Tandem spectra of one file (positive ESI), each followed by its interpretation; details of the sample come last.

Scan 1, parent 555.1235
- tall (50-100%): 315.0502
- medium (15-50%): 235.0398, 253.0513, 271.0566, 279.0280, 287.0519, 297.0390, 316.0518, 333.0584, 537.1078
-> No confident formula. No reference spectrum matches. Observed at 0.5 min.

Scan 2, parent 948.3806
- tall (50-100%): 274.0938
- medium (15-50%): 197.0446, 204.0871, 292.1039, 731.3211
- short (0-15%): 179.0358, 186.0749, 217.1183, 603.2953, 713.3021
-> No confident formula. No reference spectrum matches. Observed at 1.3 min.

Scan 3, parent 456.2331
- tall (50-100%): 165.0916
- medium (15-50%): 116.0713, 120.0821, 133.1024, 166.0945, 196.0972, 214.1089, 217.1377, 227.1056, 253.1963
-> Low-mass fragments fit 133.1024 C10H13+, 120.0821 C8H10N+, 116.0713 C5H10NO2+. No confident formula. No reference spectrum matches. Observed at 2.2 min.

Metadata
Source: Mus musculus
Instrument: impact
Study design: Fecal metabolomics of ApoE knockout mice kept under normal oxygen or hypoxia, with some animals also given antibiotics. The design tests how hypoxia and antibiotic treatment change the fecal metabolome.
Material: feces
Genotype: ApoE knockout
Dataset: ApoE-Knockout Mice Hypoxia Antibiotics
MassIVE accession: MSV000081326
